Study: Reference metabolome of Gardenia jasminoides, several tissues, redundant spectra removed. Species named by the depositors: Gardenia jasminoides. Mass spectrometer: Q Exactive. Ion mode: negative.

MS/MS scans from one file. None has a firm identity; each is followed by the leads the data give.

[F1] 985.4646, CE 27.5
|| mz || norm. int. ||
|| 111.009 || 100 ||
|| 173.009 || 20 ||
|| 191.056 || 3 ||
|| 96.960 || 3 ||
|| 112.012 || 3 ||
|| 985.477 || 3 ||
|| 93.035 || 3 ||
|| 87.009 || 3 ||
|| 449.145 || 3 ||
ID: Tentative composition C48H73O21-.
Peak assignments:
985.477 C48H73O21- precursor
173.009 C6H5O6-
111.009 C5H3O3-

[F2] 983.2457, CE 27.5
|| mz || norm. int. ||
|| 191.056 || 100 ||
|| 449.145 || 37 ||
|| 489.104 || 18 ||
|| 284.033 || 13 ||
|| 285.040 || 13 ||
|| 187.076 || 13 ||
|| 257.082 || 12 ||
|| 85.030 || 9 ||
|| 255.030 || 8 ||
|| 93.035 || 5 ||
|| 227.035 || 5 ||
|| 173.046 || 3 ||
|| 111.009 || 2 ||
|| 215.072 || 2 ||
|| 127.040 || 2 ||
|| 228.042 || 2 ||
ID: Tentative composition C46H47O24-.
Peak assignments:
489.104 C23H21O12-
449.145 C22H25O10-
285.040 C15H9O6-
284.033 C15H8O6-•
257.082 C15H13O4-
227.035 C13H7O4-
191.056 C7H11O6-
187.076 C12H11O2-
93.035 C6H5O-
85.030 C4H5O2-

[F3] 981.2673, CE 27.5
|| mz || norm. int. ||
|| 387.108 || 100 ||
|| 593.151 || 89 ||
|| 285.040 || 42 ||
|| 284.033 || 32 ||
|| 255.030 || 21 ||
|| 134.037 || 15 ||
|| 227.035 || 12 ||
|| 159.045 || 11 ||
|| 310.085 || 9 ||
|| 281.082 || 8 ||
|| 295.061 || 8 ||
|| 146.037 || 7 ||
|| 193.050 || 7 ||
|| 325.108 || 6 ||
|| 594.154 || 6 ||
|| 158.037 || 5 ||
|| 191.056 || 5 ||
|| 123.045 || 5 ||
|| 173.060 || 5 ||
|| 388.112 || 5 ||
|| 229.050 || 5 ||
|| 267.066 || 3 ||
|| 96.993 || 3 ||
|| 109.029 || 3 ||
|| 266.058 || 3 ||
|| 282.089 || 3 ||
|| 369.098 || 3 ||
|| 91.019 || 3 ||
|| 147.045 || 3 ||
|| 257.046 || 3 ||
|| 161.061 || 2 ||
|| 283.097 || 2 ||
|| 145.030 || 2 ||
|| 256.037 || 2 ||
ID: Tentative composition C47H49O23-.
Peak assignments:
593.151 C27H29O15-
387.108 C20H19O8-
295.061 C17H11O5-
285.040 C15H9O6-
284.033 C15H8O6-•
281.082 C17H13O4-
229.050 C13H9O4-
227.035 C13H7O4-
193.050 C10H9O4-
191.056 C7H11O6-
173.060 C11H9O2-
159.045 C10H7O2-
134.037 C8H6O2-•
123.045 C7H7O2-

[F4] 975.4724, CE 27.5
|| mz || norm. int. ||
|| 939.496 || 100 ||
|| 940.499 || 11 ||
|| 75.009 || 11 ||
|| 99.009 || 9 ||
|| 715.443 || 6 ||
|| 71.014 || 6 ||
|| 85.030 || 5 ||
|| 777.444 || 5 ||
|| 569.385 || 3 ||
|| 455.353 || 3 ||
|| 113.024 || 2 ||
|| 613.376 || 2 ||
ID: Mass differences fit HCl to 939.496. By mass alone: 99.009 C4H3O3-, 85.030 C4H5O2-, 75.009 C2H3O3-, 71.014 C3H3O2-.

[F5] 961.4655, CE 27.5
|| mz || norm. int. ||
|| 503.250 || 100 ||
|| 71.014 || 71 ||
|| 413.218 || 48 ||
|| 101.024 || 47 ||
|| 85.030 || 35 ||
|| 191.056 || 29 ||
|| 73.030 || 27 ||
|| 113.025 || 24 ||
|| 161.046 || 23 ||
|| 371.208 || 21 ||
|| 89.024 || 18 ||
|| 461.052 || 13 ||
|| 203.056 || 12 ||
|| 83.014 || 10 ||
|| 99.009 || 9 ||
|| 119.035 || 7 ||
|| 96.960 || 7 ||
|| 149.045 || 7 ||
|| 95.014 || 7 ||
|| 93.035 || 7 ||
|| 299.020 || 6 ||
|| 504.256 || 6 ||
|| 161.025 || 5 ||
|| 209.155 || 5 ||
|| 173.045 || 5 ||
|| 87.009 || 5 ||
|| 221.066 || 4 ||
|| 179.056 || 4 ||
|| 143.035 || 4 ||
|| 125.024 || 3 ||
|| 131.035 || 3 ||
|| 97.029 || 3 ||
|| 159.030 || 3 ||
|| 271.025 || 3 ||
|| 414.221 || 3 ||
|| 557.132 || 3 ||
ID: By mass alone: 113.025 C5H5O3-, 101.024 C4H5O3-, 99.009 C4H3O3-, 95.014 C5H3O2-, 93.035 C6H5O-, 89.024 C3H5O3-, 85.030 C4H5O2-, 83.014 C4H3O2-, 73.030 C3H5O2-, 71.014 C3H3O2-. Often a marker: 113.025 (hexuronic acid or hexose fragment), 89.024 (lactate); isomers are possible.

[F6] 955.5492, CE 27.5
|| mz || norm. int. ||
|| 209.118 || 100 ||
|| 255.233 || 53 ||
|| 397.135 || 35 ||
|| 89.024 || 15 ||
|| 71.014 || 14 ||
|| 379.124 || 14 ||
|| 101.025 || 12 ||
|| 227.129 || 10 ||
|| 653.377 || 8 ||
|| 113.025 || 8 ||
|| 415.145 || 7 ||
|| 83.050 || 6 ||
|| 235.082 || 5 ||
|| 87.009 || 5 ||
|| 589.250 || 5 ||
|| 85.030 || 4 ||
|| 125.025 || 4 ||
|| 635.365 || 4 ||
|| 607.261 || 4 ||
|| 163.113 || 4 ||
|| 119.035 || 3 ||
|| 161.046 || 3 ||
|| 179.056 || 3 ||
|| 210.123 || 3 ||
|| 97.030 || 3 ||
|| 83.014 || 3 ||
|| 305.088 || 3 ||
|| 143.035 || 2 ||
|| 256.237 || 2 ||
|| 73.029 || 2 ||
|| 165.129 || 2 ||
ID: By mass alone: 113.025 C5H5O3-, 101.025 C4H5O3-, 89.024 C3H5O3-, 83.050 C5H7O-, 71.014 C3H3O2-. Often a marker: 89.024 (lactate); isomers are possible.

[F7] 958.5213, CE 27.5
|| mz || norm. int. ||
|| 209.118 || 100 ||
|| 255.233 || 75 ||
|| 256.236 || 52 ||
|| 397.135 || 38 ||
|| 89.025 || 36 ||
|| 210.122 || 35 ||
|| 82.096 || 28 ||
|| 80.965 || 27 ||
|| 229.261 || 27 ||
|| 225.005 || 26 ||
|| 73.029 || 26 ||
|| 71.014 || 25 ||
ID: By mass alone: 89.025 C3H5O3-, 71.014 C3H3O2-. Often a marker: 89.025 (lactate); isomers are possible.

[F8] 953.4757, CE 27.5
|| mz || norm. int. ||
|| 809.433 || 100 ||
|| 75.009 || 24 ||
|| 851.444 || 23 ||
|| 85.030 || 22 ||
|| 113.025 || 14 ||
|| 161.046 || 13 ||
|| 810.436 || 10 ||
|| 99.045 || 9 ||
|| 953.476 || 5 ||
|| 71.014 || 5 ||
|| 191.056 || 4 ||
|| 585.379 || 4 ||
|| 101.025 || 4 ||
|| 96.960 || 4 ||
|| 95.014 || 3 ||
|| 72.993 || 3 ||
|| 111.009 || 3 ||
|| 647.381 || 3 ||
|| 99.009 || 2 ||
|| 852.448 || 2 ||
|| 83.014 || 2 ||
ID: Tentative composition C48H73O19-.
Peak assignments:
953.476 C48H73O19- precursor
851.444 C44H67O16-
809.433 C42H65O15-
191.056 C7H11O6-
161.046 C6H9O5-
113.025 C5H5O3-
99.045 C5H7O2-
85.030 C4H5O2-
75.009 C2H3O3-
71.014 C3H3O2-

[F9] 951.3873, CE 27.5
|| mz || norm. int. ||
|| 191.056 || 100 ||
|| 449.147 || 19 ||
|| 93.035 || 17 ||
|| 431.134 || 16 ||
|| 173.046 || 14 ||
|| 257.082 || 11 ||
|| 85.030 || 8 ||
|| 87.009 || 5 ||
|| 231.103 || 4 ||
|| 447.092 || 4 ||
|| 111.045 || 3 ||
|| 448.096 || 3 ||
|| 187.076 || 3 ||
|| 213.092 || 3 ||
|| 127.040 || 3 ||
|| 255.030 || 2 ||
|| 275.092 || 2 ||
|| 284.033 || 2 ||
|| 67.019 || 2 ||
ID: By mass alone: 93.035 C6H5O-, 85.030 C4H5O2-. Often a marker: 93.035 (phenolate); isomers are possible.

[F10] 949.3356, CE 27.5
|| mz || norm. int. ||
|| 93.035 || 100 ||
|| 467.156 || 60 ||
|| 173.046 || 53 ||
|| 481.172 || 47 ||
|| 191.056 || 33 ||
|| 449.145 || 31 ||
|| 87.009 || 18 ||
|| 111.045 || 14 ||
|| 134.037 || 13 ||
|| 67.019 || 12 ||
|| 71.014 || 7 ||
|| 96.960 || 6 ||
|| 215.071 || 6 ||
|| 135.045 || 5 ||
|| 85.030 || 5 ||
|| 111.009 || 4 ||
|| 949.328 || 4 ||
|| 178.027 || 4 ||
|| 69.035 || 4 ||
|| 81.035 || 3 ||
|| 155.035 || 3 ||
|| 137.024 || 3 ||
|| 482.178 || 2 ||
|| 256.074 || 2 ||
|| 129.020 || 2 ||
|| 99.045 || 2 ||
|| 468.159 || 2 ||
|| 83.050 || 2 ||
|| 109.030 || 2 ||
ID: By mass alone: 111.045 C6H7O2-, 93.035 C6H5O-, 87.009 C3H3O3-, 71.014 C3H3O2-, 67.019 C4H3O-. Often a marker: 93.035 (phenolate); isomers are possible.

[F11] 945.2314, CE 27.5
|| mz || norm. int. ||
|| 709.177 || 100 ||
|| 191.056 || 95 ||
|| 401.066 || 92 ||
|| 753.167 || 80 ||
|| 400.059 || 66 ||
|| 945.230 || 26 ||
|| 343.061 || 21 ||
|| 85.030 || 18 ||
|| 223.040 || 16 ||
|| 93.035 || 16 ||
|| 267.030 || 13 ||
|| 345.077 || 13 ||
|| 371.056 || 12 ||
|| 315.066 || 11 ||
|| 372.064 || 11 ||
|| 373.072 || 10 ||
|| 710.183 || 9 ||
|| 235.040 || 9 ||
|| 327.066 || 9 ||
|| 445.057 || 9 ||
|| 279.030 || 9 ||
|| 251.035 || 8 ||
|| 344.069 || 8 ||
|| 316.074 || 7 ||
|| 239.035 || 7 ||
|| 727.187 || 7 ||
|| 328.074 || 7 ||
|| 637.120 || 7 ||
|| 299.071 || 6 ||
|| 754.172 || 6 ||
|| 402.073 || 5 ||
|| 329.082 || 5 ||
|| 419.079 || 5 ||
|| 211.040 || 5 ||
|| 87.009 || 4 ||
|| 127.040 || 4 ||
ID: Tentative composition C43H45O24-.
Peak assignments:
945.230 C43H45O24- precursor
753.167 C36H33O18-
709.177 C35H33O16-
637.120 C31H25O15-
445.057 C24H13O9-
419.079 C23H15O8-
401.066 C23H13O7-
400.059 C23H12O7-•
373.072 C22H13O6-
372.064 C22H12O6-•
345.077 C21H13O5-
343.061 C21H11O5-
329.082 C21H13O4-
327.066 C21H11O4-
315.066 C20H11O4-
211.040 C13H7O3-
191.056 C7H11O6-
93.035 C6H5O-
87.009 C3H3O3-
85.030 C4H5O2-

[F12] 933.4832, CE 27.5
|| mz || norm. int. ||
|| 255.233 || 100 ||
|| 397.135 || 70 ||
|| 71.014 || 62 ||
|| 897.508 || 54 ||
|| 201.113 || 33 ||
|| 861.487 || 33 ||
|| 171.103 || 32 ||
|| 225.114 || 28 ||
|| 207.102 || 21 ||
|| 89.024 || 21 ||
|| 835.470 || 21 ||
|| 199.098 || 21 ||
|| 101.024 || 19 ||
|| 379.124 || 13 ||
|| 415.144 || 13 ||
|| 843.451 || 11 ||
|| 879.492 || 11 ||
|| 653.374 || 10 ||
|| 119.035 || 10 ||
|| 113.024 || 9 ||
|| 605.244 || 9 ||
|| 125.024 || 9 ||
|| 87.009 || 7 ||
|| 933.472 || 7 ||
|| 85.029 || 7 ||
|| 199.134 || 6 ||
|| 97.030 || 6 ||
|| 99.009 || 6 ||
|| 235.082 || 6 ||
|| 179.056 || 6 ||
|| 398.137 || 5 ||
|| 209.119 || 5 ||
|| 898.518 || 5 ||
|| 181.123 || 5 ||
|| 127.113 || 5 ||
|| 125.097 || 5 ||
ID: Mass differences fit HCl to 897.508. By mass alone: 171.103 C9H15O3-, 125.024 C6H5O3-, 113.024 C5H5O3-, 101.024 C4H5O3-, 99.009 C4H3O3-, 97.030 C5H5O2-, 89.024 C3H5O3-, 87.009 C3H3O3-, 85.029 C4H5O2-, 71.014 C3H3O2-. Often a marker: 89.024 (lactate); isomers are possible.

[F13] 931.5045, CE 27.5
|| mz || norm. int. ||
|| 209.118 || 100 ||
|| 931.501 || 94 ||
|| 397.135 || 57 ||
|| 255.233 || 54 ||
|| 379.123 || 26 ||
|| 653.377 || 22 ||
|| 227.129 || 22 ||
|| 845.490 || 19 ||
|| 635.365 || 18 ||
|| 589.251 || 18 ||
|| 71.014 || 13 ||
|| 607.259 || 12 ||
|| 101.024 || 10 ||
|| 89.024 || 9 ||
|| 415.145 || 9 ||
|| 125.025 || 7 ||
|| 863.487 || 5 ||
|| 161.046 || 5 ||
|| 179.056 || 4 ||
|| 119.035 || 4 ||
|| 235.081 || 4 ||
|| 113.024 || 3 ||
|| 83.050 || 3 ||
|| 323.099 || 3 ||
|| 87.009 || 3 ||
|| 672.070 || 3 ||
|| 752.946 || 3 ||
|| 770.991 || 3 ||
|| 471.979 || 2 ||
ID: By mass alone: 125.025 C6H5O3-, 101.024 C4H5O3-, 89.024 C3H5O3-, 71.014 C3H3O2-.

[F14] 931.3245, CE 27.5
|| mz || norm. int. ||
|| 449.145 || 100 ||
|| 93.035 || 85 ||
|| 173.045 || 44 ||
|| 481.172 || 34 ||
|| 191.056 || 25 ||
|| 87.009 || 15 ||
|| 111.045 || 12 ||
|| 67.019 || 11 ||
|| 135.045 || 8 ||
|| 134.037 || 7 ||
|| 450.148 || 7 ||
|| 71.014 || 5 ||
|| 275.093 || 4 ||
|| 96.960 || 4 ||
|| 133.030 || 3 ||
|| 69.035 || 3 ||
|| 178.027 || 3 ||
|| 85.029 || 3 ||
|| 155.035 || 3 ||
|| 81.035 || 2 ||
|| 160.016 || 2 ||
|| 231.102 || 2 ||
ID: By mass alone: 111.045 C6H7O2-, 93.035 C6H5O-, 87.009 C3H3O3-, 67.019 C4H3O-. Often a marker: 93.035 (phenolate); isomers are possible.

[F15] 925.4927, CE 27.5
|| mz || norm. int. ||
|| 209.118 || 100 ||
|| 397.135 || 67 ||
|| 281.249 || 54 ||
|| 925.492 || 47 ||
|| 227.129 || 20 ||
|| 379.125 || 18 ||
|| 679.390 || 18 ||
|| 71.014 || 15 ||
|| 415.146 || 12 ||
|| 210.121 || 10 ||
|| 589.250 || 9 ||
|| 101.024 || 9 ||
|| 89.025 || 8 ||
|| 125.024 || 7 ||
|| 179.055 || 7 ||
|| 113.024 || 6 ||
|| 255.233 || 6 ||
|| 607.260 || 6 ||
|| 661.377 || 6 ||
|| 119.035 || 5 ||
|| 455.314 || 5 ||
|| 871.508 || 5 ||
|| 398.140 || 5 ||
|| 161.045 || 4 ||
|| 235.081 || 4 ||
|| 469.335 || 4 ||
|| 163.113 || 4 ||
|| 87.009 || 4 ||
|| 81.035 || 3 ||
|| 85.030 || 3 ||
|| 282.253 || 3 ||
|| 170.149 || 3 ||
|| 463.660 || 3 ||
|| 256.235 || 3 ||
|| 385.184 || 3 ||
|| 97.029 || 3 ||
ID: By mass alone: 119.035 C4H7O4-, 113.024 C5H5O3-, 101.024 C4H5O3-, 89.025 C3H5O3-, 71.014 C3H3O2-.

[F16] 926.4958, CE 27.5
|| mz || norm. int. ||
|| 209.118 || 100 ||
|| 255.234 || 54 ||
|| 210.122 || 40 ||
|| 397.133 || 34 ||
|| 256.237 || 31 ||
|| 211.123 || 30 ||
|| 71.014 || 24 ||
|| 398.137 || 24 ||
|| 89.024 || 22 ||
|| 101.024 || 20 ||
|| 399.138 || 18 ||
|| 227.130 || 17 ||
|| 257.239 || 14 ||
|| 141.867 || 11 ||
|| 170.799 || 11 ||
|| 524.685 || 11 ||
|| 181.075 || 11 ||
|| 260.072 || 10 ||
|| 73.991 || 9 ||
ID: By mass alone: 101.024 C4H5O3-, 89.024 C3H5O3-, 71.014 C3H3O2-. Often a marker: 89.024 (lactate); isomers are possible.
